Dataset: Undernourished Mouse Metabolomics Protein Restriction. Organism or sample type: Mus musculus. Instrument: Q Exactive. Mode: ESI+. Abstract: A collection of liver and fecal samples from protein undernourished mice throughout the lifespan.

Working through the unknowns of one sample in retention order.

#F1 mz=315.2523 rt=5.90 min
strong (>30%): 67.054 [C5H7+] 81.070 [C6H9+] 95.085 [C7H11+] 279.231 [C18H31O2+ (2 H2O lost)]
medium (5-30%): 55.054 [C4H7+] 69.070 [C5H9+] 79.054 [C6H7+] 83.085 [C6H11+] 85.101 [C6H13+] 93.070 [C7H9+] 107.085 [C8H11+] 109.101 [C8H13+] 113.096 [C7H13O+] 121.101 [C9H13+] 123.116 [C9H15+] 135.116 [C10H15+] 261.220 [C18H29O+ (3 H2O lost)] 297.241 [C18H33O3+ (H2O lost)]
What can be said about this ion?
Tentatively the lipid FA 18:1;O2 (C18H34O4, [M+H]+).

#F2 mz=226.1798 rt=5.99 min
strong (>30%): 208.169 [C13H22NO+ (H2O lost)]
medium (5-30%): 109.052 110.060 [C6H8NO+] 116.972 117.979 161.969 180.174 [C12H22N+ (CH2O2 lost)] 226.179 [C13H24NO2+ precursor]
weak (<5%): 57.070 [C4H9+] 81.070 96.044 107.085 114.956 115.964 122.060 143.959
Annotation?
C13H24NO2+; most likely C13H23NO2 as [M+H]+. No structure assigned.

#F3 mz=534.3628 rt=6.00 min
strong (>30%): 55.054 [C4H7+] 67.054 [C5H7+] 79.054 [C6H7+] 81.070 [C6H9+] 91.054 [C7H7+] 93.070 [C7H9+] 95.085 [C7H11+] 105.070 [C8H9+] 107.085 [C8H11+] 119.085 [C9H11+] 123.080 [C8H11O+] 126.022 133.101 [C10H13+] 277.216 [C18H29O2+] 293.210 [C18H29O3+] 462.268 [C22H40NO9+ (C5H12 lost)] 463.269 481.283
Identity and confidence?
Ion formula probably C27H52NO9+. This spectrum alone may not be enough to confirm it.

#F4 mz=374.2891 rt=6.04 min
strong (>30%): 99.080 [C6H11O+] 125.023 [C6H5O3+]
medium (5-30%): 55.018 [C3H3O+] 55.054 [C4H7+] 67.054 [C5H7+] 71.085 [C5H11+] 79.054 [C6H7+] 81.070 [C6H9+] 93.069 [C7H9+] 95.085 [C7H11+] 97.101 [C7H13+] 107.085 [C8H11+] 109.101 [C8H13+] 125.096 [C8H13O+] 153.091 [C9H13O2+] 189.112 [C9H17O4+] 241.107 321.204
Annotation?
Ion formula probably C20H40NO5+.

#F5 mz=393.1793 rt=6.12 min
strong (>30%): 287.139 [C16H19N2O3+] 299.054 393.179 [C23H25N2O4+ precursor]
medium (5-30%): 67.054 [C5H7+] 69.070 [C5H9+] 79.054 [C6H7+] 93.070 [C7H9+] 95.085 [C7H11+] 107.049 [C7H7O+] 227.117 [C14H15N2O+] 243.148 [C15H19N2O+] 244.119 [C14H16N2O2+•] 245.128 [C14H17N2O2+] 299.138 [C17H19N2O3+ (C6H6O lost)]
weak (<5%): 91.054 [C7H7+] 105.069 [C8H9+] 139.111 [C9H15O+] 173.117 [C9H17O3+]
Which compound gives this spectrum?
Ion formula probably C23H25N2O4+. This scan alone may not settle the call.

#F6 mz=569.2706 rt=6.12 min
strong (>30%): 88.039 [C3H6NO2+]
medium (5-30%): 67.054 [C5H7+] 70.029 [C3H4NO+] 79.054 [C6H7+] 81.070 [C6H9+] 83.085 [C6H11+] 91.054 [C7H7+] 93.070 [C7H9+] 95.085 [C7H11+] 105.070 [C8H9+] 107.085 [C8H11+] 109.101 [C8H13+] 117.070 [C9H9+] 119.085 [C9H11+] 133.101 [C10H13+] 157.101 [C12H13+] 480.222 [C25H38NO4S2+ (C3H7NO2 lost)] 569.267 [C28H45N2O6S2+ precursor]
Best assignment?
C28H45N2O6S2+; most likely C28H44N2O6S2 as [M+H]+. No structure assigned.

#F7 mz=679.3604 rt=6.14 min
strong (>30%): 126.022 [C2H8NO3S+] 147.044 [C9H7O2+] 462.265 [C26H40NO4S+] 480.276
medium (5-30%): 81.070 [C6H9+] 91.054 [C7H7+] 95.085 [C7H11+] 105.070 [C8H9+] 108.011 [C2H6NO2S+] 119.049 [C8H7O+] 119.085 [C9H11+] 145.101 [C11H13+] 147.116 [C11H15+] 159.116 [C12H15+] 161.132 [C12H17+] 319.243 337.251 355.262 [C24H35O2+]
What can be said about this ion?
C35H55N2O9S+; most likely C35H51NO9S as [M+NH4]+. No structure assigned. Class: Steroids and steroid derivatives.
Possible structures for C35H51NO9S [M+NH4]+ (probability): CC(CCC(=O)NCCS(=O)(=O)O)C1CCC2C3C(O)C(O)C4CC(OC(=O)C=Cc5ccc(O)cc5)CCC4(C)C3CCC12C (in silico) 11% | other 89%

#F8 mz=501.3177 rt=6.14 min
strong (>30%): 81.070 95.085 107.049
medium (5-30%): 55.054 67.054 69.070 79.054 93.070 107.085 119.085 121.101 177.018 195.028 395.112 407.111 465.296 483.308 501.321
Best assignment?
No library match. Candidate ion formulas, none certain: C25H45N2O8+ (score 0.11, explains 85%). Precursor loses H2O to 483.308, 2 H2O to 465.296. Low-mass fragments fit 121.101 C9H13+, 119.085 C9H11+, 107.085 C8H11+, 95.085 C7H11+, 93.070 C7H9+, 81.070 C6H9+, 79.054 C6H7+, 69.070 C5H9+, 67.054 C5H7+, 55.054 C4H7+.

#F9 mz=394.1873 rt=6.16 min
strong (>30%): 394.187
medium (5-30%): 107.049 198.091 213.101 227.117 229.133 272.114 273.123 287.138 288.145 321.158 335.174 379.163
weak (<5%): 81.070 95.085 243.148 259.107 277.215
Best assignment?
Likely metal adduct ion.

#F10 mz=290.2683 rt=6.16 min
strong (>30%): 88.075 [C4H10NO+] 242.247 [C15H32NO+ (CH4O2 lost)] 290.268 [C16H36NO3+ precursor]
medium (5-30%): 56.050 [C3H6N+] 57.070 [C4H9+] 58.065 [C3H8N+] 74.060 [C3H8NO+] 118.086 [C5H12NO2+]
weak (<5%): 58.060 60.044 [C2H6NO+] 71.085 [C5H11+] 83.085 86.060 [C4H8NO+] 87.027 122.081 [C4H12NO3+] 272.258 [C16H34NO2+ (H2O lost)]
Identity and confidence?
C16H36NO3+; most likely C16H35NO3 as [M+H]+. No structure assigned. Class: Organonitrogen compounds.
Possible structures for C16H35NO3 [M+H]+ (probability): N,N-bis(2-hydroxyethyl)dodecan-1-amine oxide, CCCCCCCCCCCC[N+]([O-])(CCO)CCO 49% | other 51%

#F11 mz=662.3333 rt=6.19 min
strong (>30%): 126.022 [C2H8NO3S+] 147.044 [C9H7O2+] 462.266
medium (5-30%): 81.070 [C6H9+] 91.054 [C7H7+] 93.070 [C7H9+] 95.085 [C7H11+] 105.070 [C8H9+] 107.085 [C8H11+] 108.011 [C2H6NO2S+] 119.049 [C8H7O+] 145.101 [C11H13+] 147.116 [C11H15+] 159.116 [C12H15+] 319.240 [C24H31+] 337.251 [C24H33O+] 355.261 [C24H35O2+] 480.276
Annotation?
C35H52NO9S+; most likely C35H51NO9S as [M+H]+. No structure assigned. Class: Steroids and steroid derivatives.

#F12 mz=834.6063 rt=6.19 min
strong (>30%): 355.262 [C24H35O2+] 373.272 [C24H37O3+]
medium (5-30%): 81.070 [C6H9+] 93.070 [C7H9+] 95.085 [C7H11+] 105.070 [C8H9+] 107.085 [C8H11+] 119.085 [C9H11+] 133.101 [C10H13+] 145.101 [C11H13+] 147.116 [C11H15+] 159.116 [C12H15+] 199.147 [C15H19+] 213.163 [C16H21+] 245.152 [C16H21O2+] 337.251 [C24H33O+] 391.283 [C24H39O4+] 426.319 [C24H44NO5+]
Which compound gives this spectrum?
[2M+NH4]+ of C24H40O5; best candidate, uncertain: cholic acid, CC(CCC(=O)O)C1CCC2C3C(O)CC4CC(O)CCC4(C)C3CC(O)C12C. This ion alone may not settle the call.

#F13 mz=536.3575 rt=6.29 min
strong (>30%): 67.054 [C5H7+] 69.070 [C5H9+] 81.070 [C6H9+] 93.070 [C7H9+] 95.085 [C7H11+] 105.070 [C8H9+] 107.085 [C8H11+] 109.101 [C8H13+] 121.101 [C9H13+] 465.297 [C30H41O4+ (H9NO3 lost)] 483.309 [C30H43O5+ (2 H2O + NH3 lost)]
medium (5-30%): 55.054 [C4H7+] 79.054 [C6H7+] 119.086 [C9H11+] 339.231 365.209 455.311 501.321 [C30H45O6+ (H2O + NH3 lost)]
Annotation?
C30H50NO7+; most likely C30H46O7 as [M+NH4]+. No structure assigned.

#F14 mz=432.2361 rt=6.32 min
strong (>30%): 105.070 [C8H9+]
medium (5-30%): 69.033 [C4H5O+] 79.054 [C6H7+] 81.070 [C6H9+] 93.070 [C7H9+] 95.085 [C7H11+] 107.085 [C8H11+] 121.064 [C8H9O+] 387.178 [C22H27O6+ (C2H7N lost)]
weak (<5%): 55.054 [C4H7+] 67.054 69.070 [C5H9+] 85.028 [C4H5O2+] 91.054 99.080 119.085 149.095 267.123
Identity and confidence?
Ion formula probably C24H34NO6+.

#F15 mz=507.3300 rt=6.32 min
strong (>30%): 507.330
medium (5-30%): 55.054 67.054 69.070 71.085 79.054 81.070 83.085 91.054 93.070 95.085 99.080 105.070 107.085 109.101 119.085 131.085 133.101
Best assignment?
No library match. Candidate ion formulas, none certain: C29H47O7+ (score 0.82, explains 100%). If right, neutral C29H46O7, [M+H]+. Assuming C29H47O7+: fragments: 133.101 C10H13+, 131.085 C10H11+, 119.085 C9H11+, 109.101 C8H13+, 107.085 C8H11+, 105.070 C8H9+, 99.080 C6H11O+, 95.085 C7H11+, 93.070 C7H9+, 91.054 C7H7+, 83.085 C6H11+, 81.070 C6H9+, 79.054 C6H7+, 71.085 C5H11+, 69.070 C5H9+, 67.054 C5H7+, 55.054 C4H7+.
